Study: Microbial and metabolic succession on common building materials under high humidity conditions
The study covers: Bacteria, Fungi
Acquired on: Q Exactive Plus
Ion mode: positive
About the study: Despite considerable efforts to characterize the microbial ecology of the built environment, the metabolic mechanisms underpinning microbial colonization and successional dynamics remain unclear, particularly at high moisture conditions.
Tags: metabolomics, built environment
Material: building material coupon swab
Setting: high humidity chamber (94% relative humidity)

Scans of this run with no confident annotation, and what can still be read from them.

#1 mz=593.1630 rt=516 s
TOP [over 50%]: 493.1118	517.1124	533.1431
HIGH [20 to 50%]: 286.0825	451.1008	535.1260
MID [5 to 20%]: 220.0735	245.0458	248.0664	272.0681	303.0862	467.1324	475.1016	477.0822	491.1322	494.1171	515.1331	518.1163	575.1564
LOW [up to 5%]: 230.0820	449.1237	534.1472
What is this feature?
Tentatively aurasperone C, COc1cc(OC)c2c(O)c3c(c(-c4c(O)cc5cc6c(c(O)c5c4OC)C(=O)CC(C)(O)O6)c2c1)OC(C)(O)CC3=O or a related isomer (C31H28O12, [M+H]+). Likely class: Naphthopyrans.
Fragment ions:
m/z 272.0681 C15H12O5+•
m/z 286.0825 C16H14O5+•
m/z 303.0862 C16H15O6+
m/z 449.1237 C25H21O8+ loss of C6H8O4
m/z 451.1008 C24H19O9+ loss of C7H10O3
m/z 467.1324 C25H23O9+ loss of C6H6O3
m/z 475.1016 C26H19O9+ loss of C5H10O3
m/z 477.0822 C25H17O10+ loss of C6H12O2
m/z 491.1322 C27H23O9+ loss of C4H6O3
m/z 493.1118 C26H21O10+ loss of C5H8O2
m/z 515.1331 C29H23O9+ loss of C2H6O3
m/z 517.1124 C28H21O10+ loss of C3H8O2
m/z 533.1431 C29H25O10+ loss of C2H4O2
m/z 575.1564 C31H27O11+ loss of H2O
Possible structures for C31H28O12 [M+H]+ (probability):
0.35 aurasperone C, COc1cc(OC)c2c(O)c3c(c(-c4c(O)cc5cc6c(c(O)c5c4OC)C(=O)CC(C)(O)O6)c2c1)OC(C)(O)CC3=O
0.65 something else

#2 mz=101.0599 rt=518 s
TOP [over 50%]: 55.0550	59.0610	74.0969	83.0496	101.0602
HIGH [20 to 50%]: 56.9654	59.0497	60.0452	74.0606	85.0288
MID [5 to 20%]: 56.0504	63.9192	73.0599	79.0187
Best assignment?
Likely 5-valerolactone, O=C1CCCCO1 or a close isomer (C5H8O2, [M+H]+).

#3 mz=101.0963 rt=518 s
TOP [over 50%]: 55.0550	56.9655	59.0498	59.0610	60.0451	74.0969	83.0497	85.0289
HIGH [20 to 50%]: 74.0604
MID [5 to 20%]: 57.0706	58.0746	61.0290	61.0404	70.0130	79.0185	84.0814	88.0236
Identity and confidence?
Mass differences fit C3H6 to 59.0498, C2H6O to 55.0550. Low-mass fragments fit 59.0610 C2H7N2+, 59.0498 C3H7O+, 57.0706 C4H9+, 55.0550 C4H7+.

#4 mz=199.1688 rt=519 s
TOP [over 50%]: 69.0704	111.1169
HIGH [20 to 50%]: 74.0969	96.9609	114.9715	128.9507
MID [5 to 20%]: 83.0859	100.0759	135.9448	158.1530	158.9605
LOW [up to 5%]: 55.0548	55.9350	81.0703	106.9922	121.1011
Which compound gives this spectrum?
The ion is C12H23O2+. A better scan would help confirm this.

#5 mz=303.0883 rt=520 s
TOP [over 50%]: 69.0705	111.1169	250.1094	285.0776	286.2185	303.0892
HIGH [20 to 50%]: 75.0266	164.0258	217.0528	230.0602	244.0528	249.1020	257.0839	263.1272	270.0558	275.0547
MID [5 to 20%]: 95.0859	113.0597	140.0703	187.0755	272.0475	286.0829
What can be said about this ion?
C16H16ClN2O2+; most likely C16H15ClN2O2 as [M+H]+. No structure assigned.
Fragment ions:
m/z 69.0705 C5H9+
m/z 95.0859 C7H11+
m/z 113.0597 C6H9O2+ loss of C10H7ClN2
m/z 140.0703 C7H10NO2+ loss of C9H6ClN
m/z 164.0258 C9H7ClN+ loss of C7H9NO2
m/z 187.0755 C12H11O2+ loss of C4H5ClN2
m/z 217.0528 C12H10ClN2+ loss of C4H6O2
m/z 230.0602 C13H11ClN2+•
m/z 244.0528 C14H11ClNO+ loss of C2H5NO
m/z 249.1020 C16H13N2O+ loss of H3ClO
m/z 250.1094 C16H14N2O+•
m/z 257.0839 C15H14ClN2+ loss of CH2O2
m/z 270.0558 C15H11ClN2O+•
m/z 272.0475 C15H11ClNO2+ loss of CH5N
m/z 285.0776 C16H14ClN2O+ loss of H2O
m/z 303.0892 C16H16ClN2O2+ precursor
Possible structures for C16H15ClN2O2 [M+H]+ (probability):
0.30 8-Chlororugulovasine A, CNC1Cc2c[nH]c3c(Cl)ccc(c23)C12C=C(C)C(=O)O2
0.70 something else

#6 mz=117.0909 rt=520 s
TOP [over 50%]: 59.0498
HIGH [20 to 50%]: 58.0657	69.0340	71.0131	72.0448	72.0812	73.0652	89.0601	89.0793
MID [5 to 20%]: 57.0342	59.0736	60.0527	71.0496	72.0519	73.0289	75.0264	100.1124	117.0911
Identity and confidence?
Best ion formula, uncertain: C6H13O2+.

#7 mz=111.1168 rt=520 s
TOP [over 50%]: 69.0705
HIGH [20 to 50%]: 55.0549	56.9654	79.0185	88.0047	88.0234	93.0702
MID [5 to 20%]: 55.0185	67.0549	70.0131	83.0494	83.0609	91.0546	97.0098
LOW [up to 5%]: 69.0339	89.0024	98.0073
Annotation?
The ion is C8H15+. A better scan would help confirm this.

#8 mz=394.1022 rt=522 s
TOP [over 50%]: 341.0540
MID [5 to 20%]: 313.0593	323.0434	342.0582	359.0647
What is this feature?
Formula candidates: C20H16N3O6+ 0.76. If right, neutral C20H15N3O6, [M+H]+. Mass differences fit H2O + NH3 to 359.0647.

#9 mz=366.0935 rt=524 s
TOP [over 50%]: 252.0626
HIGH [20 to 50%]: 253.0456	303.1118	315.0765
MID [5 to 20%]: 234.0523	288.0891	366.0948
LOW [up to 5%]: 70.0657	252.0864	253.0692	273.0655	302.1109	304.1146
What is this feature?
C18H17NNaO6+; most likely C18H17NO6 as [M+Na]+. No structure assigned. Another ion of the same compound would help confirm this.
Fragment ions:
m/z 70.0657 C4H8N+
m/z 234.0523 C13H9NNaO2+ loss of C5H8O4
m/z 252.0626 C13H11NNaO3+ loss of C5H6O3
m/z 252.0864 C12H14NO5+ loss of C6H3NaO
m/z 366.0948 C18H17NNaO6+ precursor

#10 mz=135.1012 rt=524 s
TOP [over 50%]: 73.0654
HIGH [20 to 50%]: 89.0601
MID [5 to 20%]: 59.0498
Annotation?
Likely 2-(2-Ethoxyethoxy)ethanol, CCOCCOCCO (C6H14O3, [M+H]+).
Fragment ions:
m/z 59.0498 C3H7O+ loss of C3H8O2
m/z 73.0654 C4H9O+ (piece *CCOCC)
m/z 89.0601 C4H9O2+ loss of C2H6O
Possible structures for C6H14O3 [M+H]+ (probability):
0.80 2-(2-Ethoxyethoxy)ethanol, CCOCCOCCO
0.20 something else

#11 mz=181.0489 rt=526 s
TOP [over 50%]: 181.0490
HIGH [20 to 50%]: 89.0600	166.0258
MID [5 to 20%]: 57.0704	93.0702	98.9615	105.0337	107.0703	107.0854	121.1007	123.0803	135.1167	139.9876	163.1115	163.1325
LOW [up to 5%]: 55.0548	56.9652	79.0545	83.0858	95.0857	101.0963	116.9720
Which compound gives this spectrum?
Best ion formula, uncertain: C9H9O4+. A better scan would help confirm this.

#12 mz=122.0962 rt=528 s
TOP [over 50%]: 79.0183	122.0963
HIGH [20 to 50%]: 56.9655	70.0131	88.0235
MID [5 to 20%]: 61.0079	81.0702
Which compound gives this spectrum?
The ion is C8H12N+. A better scan would help confirm this. Much of the strong signal is not assigned to this ion.

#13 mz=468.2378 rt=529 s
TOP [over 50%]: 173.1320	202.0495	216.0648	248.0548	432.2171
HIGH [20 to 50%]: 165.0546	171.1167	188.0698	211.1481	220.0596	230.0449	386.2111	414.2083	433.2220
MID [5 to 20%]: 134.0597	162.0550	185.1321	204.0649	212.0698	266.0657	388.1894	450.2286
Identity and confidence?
Formula candidates: C27H34NO6+ 0.87. If right, neutral C27H33NO6, [M+H]+. If C27H34NO6+: main product ions: 450.2286 C27H32NO5+, 432.2171 C27H30NO4+, 388.1894 C25H26NO3+, 386.2111 C26H28NO2+, 266.0657 C12H12NO6+, 248.0548 C12H10NO5+, 230.0449 C12H8NO4+, 220.0596 C11H10NO4+, 216.0648 C12H10NO3+, 212.0698 C13H10NO2+, 211.1481 C16H19+, 204.0649 C11H10NO3+, 202.0495 C11H8NO3+, 188.0698 C11H10NO2+, 185.1321 C14H17+, 173.1320 C13H17+, 171.1167 C13H15+, 165.0546 C9H9O3+, 162.0550 C9H8NO2+, 134.0597 C8H8NO+. Mass differences fit H2O to 450.2286, 2 H2O to 432.2171, 3 H2O to 414.2083.

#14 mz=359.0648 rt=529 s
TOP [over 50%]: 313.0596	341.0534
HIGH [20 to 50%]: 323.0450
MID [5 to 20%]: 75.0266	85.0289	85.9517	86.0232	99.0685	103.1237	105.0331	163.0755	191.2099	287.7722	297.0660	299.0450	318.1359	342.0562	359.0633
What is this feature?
Formula candidates: C12H15N4O7S+ 0.69. If right, neutral C12H14N4O7S, [M+H]+. If C12H15N4O7S+: fragments: 341.0534 C12H13N4O6S+, 323.0450 C12H11N4O5S+, 313.0596 C11H13N4O5S+, 299.0450 C10H11N4O5S+, 297.0660 C11H13N4O4S+, 163.0755 C10H11O2+, 105.0331 C7H5O+, 86.0232 C3H4NO2+, 85.0289 C4H5O2+, 75.0266 C3H7S+. Mass differences fit 2 H2O to 323.0450, CH2O2 to 313.0596, C2H4O2 to 299.0450.

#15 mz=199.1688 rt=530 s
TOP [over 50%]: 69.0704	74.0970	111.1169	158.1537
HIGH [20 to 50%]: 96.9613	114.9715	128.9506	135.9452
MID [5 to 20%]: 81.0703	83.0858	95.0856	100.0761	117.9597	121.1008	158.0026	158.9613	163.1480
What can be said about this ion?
C12H23O2+; most likely C12H22O2 as [M+H]+. No structure assigned. Much of the strong signal is not assigned to this ion.

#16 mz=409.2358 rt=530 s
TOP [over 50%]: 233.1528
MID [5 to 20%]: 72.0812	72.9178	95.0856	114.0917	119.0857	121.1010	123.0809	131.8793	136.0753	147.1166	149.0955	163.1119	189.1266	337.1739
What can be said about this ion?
Best ion formula, uncertain: C26H33O4+. A better scan would help confirm this.
Fragment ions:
m/z 95.0856 C7H11+
m/z 119.0857 C9H11+
m/z 121.1010 C9H13+
m/z 123.0809 C8H11O+
m/z 147.1166 C11H15+
m/z 149.0955 C10H13O+
m/z 163.1119 C11H15O+
m/z 189.1266 C13H17O+
m/z 233.1528 C15H21O2+ loss of C11H12O2

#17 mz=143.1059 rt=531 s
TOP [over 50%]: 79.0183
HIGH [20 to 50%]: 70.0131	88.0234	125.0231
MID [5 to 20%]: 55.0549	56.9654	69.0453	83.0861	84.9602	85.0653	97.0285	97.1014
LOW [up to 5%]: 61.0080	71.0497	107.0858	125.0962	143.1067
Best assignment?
C8H15O2+; most likely C8H14O2 as [M+H]+. No structure assigned. Much of the strong signal is not assigned to this ion.

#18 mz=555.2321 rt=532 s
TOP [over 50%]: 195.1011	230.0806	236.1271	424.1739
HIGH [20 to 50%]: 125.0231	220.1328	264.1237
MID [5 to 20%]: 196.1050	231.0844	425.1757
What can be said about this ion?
Formula candidates: C29H35N2O9+ 0.16.

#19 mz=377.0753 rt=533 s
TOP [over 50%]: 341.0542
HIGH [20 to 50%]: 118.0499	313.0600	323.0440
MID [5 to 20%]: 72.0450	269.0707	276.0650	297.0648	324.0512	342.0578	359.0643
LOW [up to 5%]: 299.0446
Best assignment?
Formula candidates: C20H13N2O6+ 0.67; C12H17N4O8S+ 0.27. If right, neutral C20H12N2O6, [M+H]+. If C20H13N2O6+: fragment formulas: 359.0643 C20H11N2O5+, 324.0512 C17H10NO6+, 276.0650 C17H10NO3+. Mass differences fit 2 H2O to 341.0542, 3 H2O to 323.0440, CH2O2 + H2O to 313.0600.

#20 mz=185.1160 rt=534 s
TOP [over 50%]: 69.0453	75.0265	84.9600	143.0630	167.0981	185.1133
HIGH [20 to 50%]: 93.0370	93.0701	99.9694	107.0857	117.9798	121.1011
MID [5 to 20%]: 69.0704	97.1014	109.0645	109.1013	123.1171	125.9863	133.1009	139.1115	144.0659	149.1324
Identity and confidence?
Mass differences fit CH2O2 to 139.1115, CH2O2 + H2O to 121.1011. Low-mass fragments fit 133.1009 C10H13+, 123.1171 C9H15+, 121.1011 C9H13+, 109.1013 C8H13+, 107.0857 C8H11+, 97.1014 C7H13+, 93.0701 C7H9+, 69.0704 C5H9+.

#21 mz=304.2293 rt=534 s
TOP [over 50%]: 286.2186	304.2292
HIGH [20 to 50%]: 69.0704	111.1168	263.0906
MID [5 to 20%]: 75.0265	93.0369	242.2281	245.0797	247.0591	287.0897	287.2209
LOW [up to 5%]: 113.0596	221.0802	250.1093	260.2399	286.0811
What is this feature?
Mass differences fit H2O to 286.2186. Low-mass fragments fit 111.1168 C8H15+, 69.0704 C5H9+.

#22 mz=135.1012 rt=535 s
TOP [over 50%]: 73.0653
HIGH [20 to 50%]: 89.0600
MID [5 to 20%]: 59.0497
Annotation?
Likely 2-(2-Ethoxyethoxy)ethanol, CCOCCOCCO (C6H14O3, [M+H]+). Likely class: Organooxygen compounds.
Fragment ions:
m/z 59.0497 C3H7O+ loss of C3H8O2
m/z 73.0653 C4H9O+ (piece *CCOCC)
m/z 89.0600 C4H9O2+ loss of C2H6O
Possible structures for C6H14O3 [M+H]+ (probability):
0.80 2-(2-Ethoxyethoxy)ethanol, CCOCCOCCO
0.20 something else
